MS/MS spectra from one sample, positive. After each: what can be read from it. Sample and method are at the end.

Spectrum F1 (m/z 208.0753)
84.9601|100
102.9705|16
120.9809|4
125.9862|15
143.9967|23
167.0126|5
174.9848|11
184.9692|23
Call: Likely calcium adduct ion: CaC8H17O2Na+. Confidence 0.73. Retention 251 s.

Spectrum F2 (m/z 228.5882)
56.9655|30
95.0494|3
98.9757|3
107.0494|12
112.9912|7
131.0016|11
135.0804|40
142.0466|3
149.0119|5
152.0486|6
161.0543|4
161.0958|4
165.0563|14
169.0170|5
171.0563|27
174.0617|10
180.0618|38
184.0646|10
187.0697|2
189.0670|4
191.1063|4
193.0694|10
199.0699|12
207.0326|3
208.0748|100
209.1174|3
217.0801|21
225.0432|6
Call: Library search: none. Formula: undetermined. Retention 251 s.

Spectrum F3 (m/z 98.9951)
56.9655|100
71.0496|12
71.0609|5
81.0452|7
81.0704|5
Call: Reads as inorganic or metal-containing ion. A better scan would help confirm this. Confidence 0.78. Retention 250 s.

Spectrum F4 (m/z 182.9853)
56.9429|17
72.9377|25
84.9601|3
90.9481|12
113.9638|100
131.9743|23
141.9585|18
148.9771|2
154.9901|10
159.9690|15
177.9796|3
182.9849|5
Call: Reads as inorganic or metal-containing ion. Confidence 0.80. Retention 254 s.

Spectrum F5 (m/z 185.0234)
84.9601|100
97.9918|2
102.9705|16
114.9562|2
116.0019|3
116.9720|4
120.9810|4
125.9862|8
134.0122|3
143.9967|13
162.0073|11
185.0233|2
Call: Likely calcium adduct ion: CaC5H9N2O3+. Confidence 0.93. Retention 255 s.

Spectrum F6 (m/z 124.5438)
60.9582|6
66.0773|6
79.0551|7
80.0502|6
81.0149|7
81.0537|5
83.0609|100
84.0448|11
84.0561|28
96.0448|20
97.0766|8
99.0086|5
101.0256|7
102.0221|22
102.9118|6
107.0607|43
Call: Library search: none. Formula: undetermined. Retention 254 s.

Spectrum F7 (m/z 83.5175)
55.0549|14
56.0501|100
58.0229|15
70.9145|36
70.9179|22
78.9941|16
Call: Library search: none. Formula: undetermined. Retention 255 s.

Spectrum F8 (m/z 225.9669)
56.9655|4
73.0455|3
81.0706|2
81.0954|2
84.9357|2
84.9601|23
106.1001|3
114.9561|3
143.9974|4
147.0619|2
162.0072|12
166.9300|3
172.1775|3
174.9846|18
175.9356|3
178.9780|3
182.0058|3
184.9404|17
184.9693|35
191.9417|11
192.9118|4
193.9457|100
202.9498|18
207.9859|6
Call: Reads as inorganic or metal-containing ion. Confidence 0.80. Retention 252 s.

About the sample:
MS platform: Q Exactive Plus
Run type: blank
Method: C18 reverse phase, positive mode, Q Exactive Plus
Title: Universtiy of Oklahoma USA soils 2019
